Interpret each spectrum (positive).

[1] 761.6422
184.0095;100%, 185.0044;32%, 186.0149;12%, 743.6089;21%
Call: Best ion formula, uncertain: C43H88N2O6P+. The selected precursor is its M+2 isotope peak. Eluted at 22.0 min.

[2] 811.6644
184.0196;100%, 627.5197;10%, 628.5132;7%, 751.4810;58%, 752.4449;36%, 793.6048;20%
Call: Best ion formula, uncertain: C47H92N2O6P+. This scan alone may not settle the call. Some main peaks are unassigned, so the spectrum may be mixed. Eluted at 22.1 min.

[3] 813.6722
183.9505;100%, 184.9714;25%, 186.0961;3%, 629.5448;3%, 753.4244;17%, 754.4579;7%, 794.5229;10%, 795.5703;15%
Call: Best ion formula, uncertain: C47H92N2O6P+. The selected precursor is its M+2 isotope peak. Eluted at 22.1 min.

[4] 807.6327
146.9819;11% = C2H5NaO4P+, 624.5694;100%, 748.5624;40% = C42H80NNaO6P+, 807.6357;4% = precursor
Call: A weak lead: SM 40:2;O2, C45H89N2O6P, [M+Na]+. Eluted at 22.2 min.

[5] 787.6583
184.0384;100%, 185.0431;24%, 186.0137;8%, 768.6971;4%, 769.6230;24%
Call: Best ion formula, uncertain: C45H90N2O6P+. The selected precursor is its M+2 isotope peak. Eluted at 22.3 min.

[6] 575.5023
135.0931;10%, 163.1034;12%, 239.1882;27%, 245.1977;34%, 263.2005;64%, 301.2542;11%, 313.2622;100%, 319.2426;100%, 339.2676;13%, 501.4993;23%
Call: The ion is C37H67O4+. This scan alone may not settle the call. Some main peaks are unassigned, so the spectrum may be mixed. Eluted at 22.3 min.

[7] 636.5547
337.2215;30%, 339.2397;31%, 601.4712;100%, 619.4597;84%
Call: Best ion formula, uncertain: C39H74NO5+. This scan alone may not settle the call. Some main peaks are unassigned, so the spectrum may be mixed. Eluted at 22.4 min.

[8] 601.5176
95.0853;35% = C7H11+, 97.1010;11% = C7H13+, 109.1010;24% = C8H13+, 121.1011;18% = C9H13+, 123.1168;14% = C9H15+, 135.1169;17% = C10H15+, 263.2370;15% = C18H31O+, 527.4825;10% = C36H63O2+, 545.4935;16% = C36H65O3+, 601.5193;100% = precursor
Call: Best ion formula, uncertain: C39H69O4+. Eluted at 22.4 min.

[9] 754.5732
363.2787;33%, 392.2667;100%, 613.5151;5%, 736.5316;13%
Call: Best ion formula, uncertain: C43H81NO7P+. Eluted at 22.4 min.

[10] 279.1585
149.0233;100% = C8H5O3+, 166.0630;6%, 184.0734;8%
Call: [M+H]+ of C16H22O4; a weak lead is Dibutyl phthalate, CCCCOC(=O)c1ccccc1C(=O)OCCCC or something close to it. Class: Benzene and substituted derivatives. Eluted at 22.5 min.
Structure candidates for C16H22O4 [M+H]+, most likely first: Dibutyl phthalate, CCCCOC(=O)c1ccccc1C(=O)OCCCC: 0.51; Diisobutyl phthalate, CC(C)COC(=O)c1ccccc1C(=O)OCC(C)C: 0.07; MEHP, CCCCC(CC)COC(=O)c1ccccc1C(=O)O: 0.05; none of these: 0.37

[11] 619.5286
95.0853;21% = C7H11+, 97.1010;14% = C7H13+, 109.1011;17% = C8H13+, 121.1012;13% = C9H13+, 123.1168;12% = C9H15+, 135.1169;11% = C10H15+, 527.4827;59% = C36H63O2+, 545.4933;56% = C36H65O3+, 601.5194;43% = C39H69O4+, 619.5298;100% = precursor
Call: Likely formula C39H70O5 ([M+H]+, ion C39H71O5+). Eluted at 22.5 min.

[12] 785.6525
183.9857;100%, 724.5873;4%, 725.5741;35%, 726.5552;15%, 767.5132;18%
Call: Best ion formula, uncertain: C45H90N2O6P+. This scan alone may not settle the call. Some main peaks are unassigned, so the spectrum may be mixed. Eluted at 22.5 min.

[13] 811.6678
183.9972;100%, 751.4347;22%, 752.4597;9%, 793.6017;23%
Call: Best ion formula, uncertain: C47H92N2O6P+. This scan alone may not settle the call. Some main peaks are unassigned, so the spectrum may be mixed. Eluted at 22.5 min.

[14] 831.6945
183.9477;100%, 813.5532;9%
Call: Best ion formula, uncertain: C47H96N2O7P+. This scan alone may not settle the call. Eluted at 22.6 min.

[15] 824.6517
184.0148;100% = C7H7NO3P+, 641.5897;5%, 763.6414;3%, 764.6042;20%, 765.5568;40%, 794.9316;4%
Call: Likely formula C48H90NO7P ([M+H]+, ion C48H91NO7P+). This scan alone may not settle the call. Eluted at 22.6 min.

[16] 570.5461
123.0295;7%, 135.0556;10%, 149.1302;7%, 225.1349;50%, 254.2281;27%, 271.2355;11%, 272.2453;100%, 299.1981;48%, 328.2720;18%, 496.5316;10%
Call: Best ion formula, uncertain: C35H72NO4+. This scan alone may not settle the call. Eluted at 22.6 min.

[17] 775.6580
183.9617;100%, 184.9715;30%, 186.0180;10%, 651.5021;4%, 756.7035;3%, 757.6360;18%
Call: Best ion formula, uncertain: C44H90N2O6P+. The selected precursor is its M+2 isotope peak. Eluted at 22.7 min.

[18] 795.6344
146.9817;15% = C2H5NaO4P+, 572.5763;3%, 612.5690;100%, 736.5608;37% = C41H80NNaO6P+
Call: Likely formula C44H89N2O6P ([M+Na]+, ion C44H89N2NaO6P+). Class: Sphingolipids. Eluted at 22.7 min.

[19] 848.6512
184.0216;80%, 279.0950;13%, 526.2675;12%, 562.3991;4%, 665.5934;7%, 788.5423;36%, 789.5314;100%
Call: Best ion formula, uncertain: C50H91NO7P+. This scan alone may not settle the call. Some main peaks are unassigned, so the spectrum may be mixed. Eluted at 22.8 min.

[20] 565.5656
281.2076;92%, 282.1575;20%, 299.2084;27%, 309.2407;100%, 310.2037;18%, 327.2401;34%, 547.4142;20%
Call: The ion is C36H73N2O2+. This scan alone may not settle the call. Some main peaks are unassigned, so the spectrum may be mixed. Eluted at 22.8 min.

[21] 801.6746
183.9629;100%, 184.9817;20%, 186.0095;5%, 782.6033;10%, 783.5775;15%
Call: Best ion formula, uncertain: C46H92N2O6P+. The selected precursor is its M+2 isotope peak. Eluted at 22.8 min.

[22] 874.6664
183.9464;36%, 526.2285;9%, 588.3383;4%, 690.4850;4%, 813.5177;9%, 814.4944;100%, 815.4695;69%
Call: Best ion formula, uncertain: C52H93NO7P+. This scan alone may not settle the call. Some main peaks are unassigned, so the spectrum may be mixed. Eluted at 22.9 min.

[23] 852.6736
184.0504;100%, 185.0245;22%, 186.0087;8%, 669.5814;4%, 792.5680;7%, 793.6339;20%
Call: Likely the lipid PC O-42:5 (C50H92NO7P, [M+H]+). The selected precursor is its M+2 isotope peak. Eluted at 22.9 min.

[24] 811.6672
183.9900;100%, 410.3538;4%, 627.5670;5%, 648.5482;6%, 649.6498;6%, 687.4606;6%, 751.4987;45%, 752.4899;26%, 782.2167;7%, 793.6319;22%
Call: Best ion formula, uncertain: C47H92N2O6P+. This scan alone may not settle the call. Some main peaks are unassigned, so the spectrum may be mixed. Eluted at 22.9 min.

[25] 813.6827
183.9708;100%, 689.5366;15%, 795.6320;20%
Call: The ion is C47H94N2O6P+. This scan alone may not settle the call. Some main peaks are unassigned, so the spectrum may be mixed. Eluted at 22.9 min.

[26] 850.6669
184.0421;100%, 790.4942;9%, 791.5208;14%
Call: Best ion formula, uncertain: C50H93NO7P+. Eluted at 23.0 min.

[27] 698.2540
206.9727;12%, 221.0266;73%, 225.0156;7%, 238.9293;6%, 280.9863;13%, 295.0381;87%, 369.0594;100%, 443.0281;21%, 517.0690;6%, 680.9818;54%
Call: Reads as siloxane background ion. This scan alone may not settle the call. Eluted at 23.1 min.

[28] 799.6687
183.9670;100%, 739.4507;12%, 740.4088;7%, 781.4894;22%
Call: The ion is C46H92N2O6P+. This scan alone may not settle the call. Eluted at 23.1 min.

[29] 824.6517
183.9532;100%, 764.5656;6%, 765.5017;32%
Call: Best ion formula, uncertain: C48H91NO7P+. This scan alone may not settle the call. Some main peaks are unassigned, so the spectrum may be mixed. Eluted at 23.1 min.

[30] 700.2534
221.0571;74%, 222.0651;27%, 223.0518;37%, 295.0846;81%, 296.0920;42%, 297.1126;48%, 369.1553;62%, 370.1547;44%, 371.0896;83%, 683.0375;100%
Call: Reads as siloxane background ion. This scan alone may not settle the call. Eluted at 23.1 min.

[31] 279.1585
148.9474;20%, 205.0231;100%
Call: The ion is C16H23O4+. This scan alone may not settle the call. Some main peaks are unassigned, so the spectrum may be mixed. Eluted at 23.2 min.

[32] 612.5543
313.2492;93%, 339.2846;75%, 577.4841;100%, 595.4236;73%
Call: Best ion formula, uncertain: C37H74NO5+. Some main peaks are unassigned, so the spectrum may be mixed. Eluted at 23.2 min.

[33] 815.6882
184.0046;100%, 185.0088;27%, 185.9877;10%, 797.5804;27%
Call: Best ion formula, uncertain: C47H94N2O6P+. The selected precursor is its M+2 isotope peak. Eluted at 23.3 min.

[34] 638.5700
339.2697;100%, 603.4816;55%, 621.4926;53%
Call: Best ion formula, uncertain: C39H76NO5+. Some main peaks are unassigned, so the spectrum may be mixed. Eluted at 23.3 min.

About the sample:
Instrument: LTQ Velos ETD
This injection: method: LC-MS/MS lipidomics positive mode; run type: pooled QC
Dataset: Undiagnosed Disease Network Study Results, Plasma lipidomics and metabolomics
